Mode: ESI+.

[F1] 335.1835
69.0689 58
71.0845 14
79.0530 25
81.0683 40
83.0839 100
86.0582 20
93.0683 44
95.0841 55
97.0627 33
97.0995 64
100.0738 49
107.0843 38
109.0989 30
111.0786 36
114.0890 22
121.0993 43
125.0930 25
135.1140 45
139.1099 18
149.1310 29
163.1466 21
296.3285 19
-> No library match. No confident formula. Fragments with one fitting formula: 97.0995 C7H13+, 86.0582 C4H8NO+, 83.0839 C6H11+, 71.0845 C5H11+, 69.0689 C5H9+. It comes off at 594 s.

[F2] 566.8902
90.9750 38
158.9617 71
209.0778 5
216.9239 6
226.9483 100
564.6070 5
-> Reads as inorganic or metal-containing ion. Estimated probability 0.80. It comes off at 785 s.

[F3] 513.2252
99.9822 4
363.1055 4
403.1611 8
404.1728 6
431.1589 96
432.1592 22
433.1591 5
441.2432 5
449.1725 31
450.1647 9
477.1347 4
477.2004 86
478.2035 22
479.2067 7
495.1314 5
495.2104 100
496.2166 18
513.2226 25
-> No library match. No confident formula. Mass differences fit H2O to 495.2104, 2 H2O to 477.2004. It comes off at 303 s.

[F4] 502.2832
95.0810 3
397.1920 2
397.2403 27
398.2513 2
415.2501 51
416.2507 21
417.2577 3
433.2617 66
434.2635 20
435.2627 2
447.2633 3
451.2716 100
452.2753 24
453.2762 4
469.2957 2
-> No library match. Tentative formulas, best first: C25H44NO7S+ 0.13. It comes off at 438 s.

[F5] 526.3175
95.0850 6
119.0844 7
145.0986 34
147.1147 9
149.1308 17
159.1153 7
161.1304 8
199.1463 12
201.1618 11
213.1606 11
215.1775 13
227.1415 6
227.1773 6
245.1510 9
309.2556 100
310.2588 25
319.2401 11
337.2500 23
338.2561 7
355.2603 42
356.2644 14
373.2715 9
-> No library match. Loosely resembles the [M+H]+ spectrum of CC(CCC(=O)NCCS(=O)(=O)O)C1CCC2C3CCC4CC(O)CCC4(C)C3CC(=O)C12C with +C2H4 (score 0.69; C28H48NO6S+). No confident formula. It comes off at 370 s.

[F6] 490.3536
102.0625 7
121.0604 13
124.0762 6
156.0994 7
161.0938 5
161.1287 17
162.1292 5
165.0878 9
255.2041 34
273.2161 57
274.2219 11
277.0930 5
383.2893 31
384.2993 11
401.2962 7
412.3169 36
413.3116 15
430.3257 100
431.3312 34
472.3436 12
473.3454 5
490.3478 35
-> Likely formula C29H47NO5 ([M+H]+, ion C29H48NO5+). Class: Steroids and steroid derivatives. This scan alone may not settle the call. Estimated probability 0.83. It comes off at 293 s.
Peaks: m/z 490.3478 precursor | m/z 472.3436 C29H46NO4+ (loss of H2O) | m/z 430.3257 C27H44NO3+ (loss of C2H4O2) | m/z 412.3169 C27H42NO2+ (loss of C2H6O3) | m/z 383.2893 C26H39O2+ | m/z 273.2161 C19H29O+ | m/z 165.0878 C10H13O2+ | m/z 161.0938 C11H13O+ | m/z 156.0994 C8H14NO2+ | m/z 124.0762 C7H10NO+
Structure candidates for C29H47NO5 [M+H]+, most likely first: CC(=O)OC1CC(CO)CNC12OC1CC3C4CCC5CC(O)CCC5(C)C4CCC3(C)C1C2C (in silico) 12% | none of these 88%

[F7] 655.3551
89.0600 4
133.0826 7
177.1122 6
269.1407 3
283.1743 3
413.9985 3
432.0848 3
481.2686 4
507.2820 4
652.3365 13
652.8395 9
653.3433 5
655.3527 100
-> Tentative composition C30H55O15+. This scan alone may not settle the call. It comes off at 239 s.

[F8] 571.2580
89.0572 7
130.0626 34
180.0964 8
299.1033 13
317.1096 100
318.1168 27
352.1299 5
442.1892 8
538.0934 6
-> Likely formula C32H34N4O6 ([M+H]+, ion C32H35N4O6+). Estimated probability 0.80. It comes off at 267 s.
Peaks: m/z 317.1096 C16H17N2O5+ | m/z 180.0964 C5H14N3O4+ | m/z 130.0626 C9H8N+

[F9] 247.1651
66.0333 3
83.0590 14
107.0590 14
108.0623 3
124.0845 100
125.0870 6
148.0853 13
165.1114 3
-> Tentative composition C12H19N6+. Estimated probability 0.74. It comes off at 727 s.
Peaks: m/z 148.0853 C8H10N3+ (loss of C4H9N3) | m/z 124.0845 C6H10N3+ | m/z 107.0590 C6H7N2+ | m/z 83.0590 C4H7N2+

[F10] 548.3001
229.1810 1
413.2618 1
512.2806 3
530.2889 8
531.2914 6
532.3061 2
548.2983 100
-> Tentative composition C33H42NO6+. This scan alone may not settle the call. Estimated probability 0.75. It comes off at 372 s.
Peaks: m/z 548.2983 precursor | m/z 530.2889 C33H40NO5+ (loss of H2O) | m/z 512.2806 C33H38NO4+ (loss of 2 H2O) | m/z 413.2618 C26H37O4+
Structure candidates for C33H41NO6 [M+H]+, most likely first: Prostaglandin E2 p-benzamidophenyl ester, CCCCCC(O)C=CC1C(O)CC(=O)C1CC=CCCCC(=O)Oc1ccc(NC(=O)c2ccccc2)cc1 12% | none of these 88%

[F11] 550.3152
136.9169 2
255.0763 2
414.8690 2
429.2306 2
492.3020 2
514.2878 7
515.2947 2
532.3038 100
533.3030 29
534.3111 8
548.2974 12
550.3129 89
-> Likely formula C31H45NO6 ([M+Na]+, ion C31H45NNaO6+). Estimated probability 0.75. It comes off at 365 s.
Peaks: m/z 550.3129 precursor | m/z 532.3038 C31H43NNaO5+ (loss of H2O)
Structure candidates for C31H45NO6 [M+Na]+, most likely first: CC(CCC(=O)Nc1ccc(O)c(C(=O)O)c1)C1CCC2C3CCC4CC(O)CCC4(C)C3CC(O)C12C (in silico) 14% | none of these 86%

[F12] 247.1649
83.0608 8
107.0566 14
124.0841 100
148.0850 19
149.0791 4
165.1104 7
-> Tentative composition C12H19N6+. Estimated probability 0.74. It comes off at 600 s.
Peaks: m/z 165.1104 C8H13N4+ (loss of C4H6N2) | m/z 148.0850 C8H10N3+ (loss of C4H9N3) | m/z 124.0841 C6H10N3+ | m/z 83.0608 C4H7N2+

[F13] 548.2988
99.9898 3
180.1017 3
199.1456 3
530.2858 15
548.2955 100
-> Tentative composition C33H42NO6+. This scan alone may not settle the call. Estimated probability 0.78. It comes off at 360 s.
Peaks: m/z 548.2955 precursor | m/z 530.2858 C33H40NO5+ (loss of H2O) | m/z 199.1456 C15H19+ | m/z 180.1017 C10H14NO2+
Structure candidates for C33H41NO6 [M+H]+, most likely first: Prostaglandin E2 p-benzamidophenyl ester, CCCCCC(O)C=CC1C(O)CC(=O)C1CC=CCCCC(=O)Oc1ccc(NC(=O)c2ccccc2)cc1 12% | none of these 88%

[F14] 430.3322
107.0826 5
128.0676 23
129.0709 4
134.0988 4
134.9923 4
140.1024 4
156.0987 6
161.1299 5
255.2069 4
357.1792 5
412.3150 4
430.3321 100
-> Ion formula C27H44NO3+; adduct and structure open. This scan alone may not settle the call. It comes off at 269 s.

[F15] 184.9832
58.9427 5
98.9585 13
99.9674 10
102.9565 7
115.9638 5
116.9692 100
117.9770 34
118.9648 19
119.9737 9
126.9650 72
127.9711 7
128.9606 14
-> Reads as inorganic or metal-containing ion. Estimated probability 0.80. It comes off at 682 s.

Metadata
Organism or sample type: Homo sapiens
Instrument: maXis
Clinical group: ulcerative colitis
Material: feces
Dataset: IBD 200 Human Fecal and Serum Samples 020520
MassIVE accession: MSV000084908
